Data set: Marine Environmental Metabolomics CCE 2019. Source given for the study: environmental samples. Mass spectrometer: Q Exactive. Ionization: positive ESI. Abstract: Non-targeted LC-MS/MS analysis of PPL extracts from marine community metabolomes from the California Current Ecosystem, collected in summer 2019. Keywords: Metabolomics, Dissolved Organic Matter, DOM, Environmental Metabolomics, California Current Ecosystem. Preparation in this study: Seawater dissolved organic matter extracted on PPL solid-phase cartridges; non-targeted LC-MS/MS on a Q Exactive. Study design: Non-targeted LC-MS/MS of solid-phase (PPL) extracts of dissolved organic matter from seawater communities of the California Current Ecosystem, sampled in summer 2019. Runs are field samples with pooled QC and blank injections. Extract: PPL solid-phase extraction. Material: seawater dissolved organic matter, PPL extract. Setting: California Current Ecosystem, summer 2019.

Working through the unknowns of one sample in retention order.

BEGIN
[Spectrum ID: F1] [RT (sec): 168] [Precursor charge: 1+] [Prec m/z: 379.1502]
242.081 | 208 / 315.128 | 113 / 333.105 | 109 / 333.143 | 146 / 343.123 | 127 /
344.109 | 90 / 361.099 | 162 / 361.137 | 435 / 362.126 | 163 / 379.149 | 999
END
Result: Neutral losses: NH3 to 362.126. No formula scored well. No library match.

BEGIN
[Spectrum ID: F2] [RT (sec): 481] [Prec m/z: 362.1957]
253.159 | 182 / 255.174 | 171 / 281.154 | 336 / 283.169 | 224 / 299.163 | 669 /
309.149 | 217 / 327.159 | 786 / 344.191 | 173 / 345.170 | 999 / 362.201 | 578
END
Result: Neutral losses: NH3 to 345.170, H2O + NH3 to 327.159. No formula scored well. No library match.

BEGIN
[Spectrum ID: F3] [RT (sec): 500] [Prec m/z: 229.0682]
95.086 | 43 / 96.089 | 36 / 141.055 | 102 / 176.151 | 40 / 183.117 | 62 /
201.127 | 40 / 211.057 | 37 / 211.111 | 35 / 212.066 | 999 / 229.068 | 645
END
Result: Composition C14H13OS+; not identified further. This scan alone may not settle the call. Confidence 0.93.

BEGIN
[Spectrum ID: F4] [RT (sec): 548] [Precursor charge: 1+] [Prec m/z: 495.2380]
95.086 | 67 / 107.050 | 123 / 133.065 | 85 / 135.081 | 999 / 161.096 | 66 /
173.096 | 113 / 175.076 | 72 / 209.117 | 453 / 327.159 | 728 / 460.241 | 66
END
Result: Likely formula C29H34O7 ([M+H]+, ion C29H35O7+). Class: Benzene and substituted derivatives. Confidence 0.90.
Structure candidates for C29H34O7 [M+H]+, most likely first: 0.21 CC(=O)c1ccc(OCC(O)COc2ccc(C(C)(C)c3ccc(OCC(O)CO)cc3)cc2)cc1 (in silico); 0.79 none of these

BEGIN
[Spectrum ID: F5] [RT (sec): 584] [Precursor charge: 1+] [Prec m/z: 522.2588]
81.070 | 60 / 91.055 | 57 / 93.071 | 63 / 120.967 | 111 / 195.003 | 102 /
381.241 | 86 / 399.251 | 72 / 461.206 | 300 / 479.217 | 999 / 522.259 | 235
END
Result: Tentatively the lipid LPE 20:5 (C25H42NO7P, [M+Na]+). Confidence 0.64.

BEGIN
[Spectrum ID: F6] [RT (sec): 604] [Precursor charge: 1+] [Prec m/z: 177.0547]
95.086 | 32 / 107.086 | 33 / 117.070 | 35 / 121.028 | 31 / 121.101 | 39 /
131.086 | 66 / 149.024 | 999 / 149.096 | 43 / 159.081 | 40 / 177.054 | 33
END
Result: Neutral losses: C2H4 to 149.024. Tentatively Monoethyl phthalate, CCOC(=O)c1ccccc1C(=O)O (C10H10O4, [M+H-H2O]+). Confidence 0.64.
Structure candidates for C10H10O4 [M+H-H2O]+, most likely first: 0.64 Monoethyl phthalate, CCOC(=O)c1ccccc1C(=O)O; 0.36 none of these
